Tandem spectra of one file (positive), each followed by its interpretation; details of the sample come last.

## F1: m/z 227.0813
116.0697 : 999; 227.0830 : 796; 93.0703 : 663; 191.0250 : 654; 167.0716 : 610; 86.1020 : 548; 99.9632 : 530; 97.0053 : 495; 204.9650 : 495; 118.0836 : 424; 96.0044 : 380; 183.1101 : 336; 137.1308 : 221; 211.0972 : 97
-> Small ions: 93.0703 C7H9+. It comes off at 1.1 min.

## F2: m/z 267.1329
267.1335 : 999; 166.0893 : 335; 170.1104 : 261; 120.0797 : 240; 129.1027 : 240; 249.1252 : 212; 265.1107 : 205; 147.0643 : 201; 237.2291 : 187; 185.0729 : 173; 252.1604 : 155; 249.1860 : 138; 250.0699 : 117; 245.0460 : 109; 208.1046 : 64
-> Tentative composition C13H19N2O4+. A better scan would help confirm this. It comes off at 1.5 min.

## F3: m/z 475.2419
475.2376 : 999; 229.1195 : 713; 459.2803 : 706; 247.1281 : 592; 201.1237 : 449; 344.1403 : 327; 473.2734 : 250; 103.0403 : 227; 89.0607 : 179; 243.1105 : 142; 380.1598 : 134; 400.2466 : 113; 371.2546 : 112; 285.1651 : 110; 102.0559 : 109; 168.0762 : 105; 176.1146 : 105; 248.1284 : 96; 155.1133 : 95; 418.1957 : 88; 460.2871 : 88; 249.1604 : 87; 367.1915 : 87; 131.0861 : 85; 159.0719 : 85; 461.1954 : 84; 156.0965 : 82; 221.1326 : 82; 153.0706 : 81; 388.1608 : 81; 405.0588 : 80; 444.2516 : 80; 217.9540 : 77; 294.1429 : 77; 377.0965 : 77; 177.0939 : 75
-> Small ions: 131.0861 C10H11+, 102.0559 C4H8NO2+, 89.0607 C4H9O2+. Possible markers: 89.0607 (polyethylene glycol unit). It comes off at 2.2 min.

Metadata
Species: Homo sapiens
Instrument: maXis
Preparation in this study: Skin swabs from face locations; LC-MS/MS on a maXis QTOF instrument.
Sample metadata: material: facial skin swab; treatment: Colgate facial cleanser; time: day 14, 0 hours after use
Project: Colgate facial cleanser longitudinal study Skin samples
Tags: Facial cleanser, skin, temporal
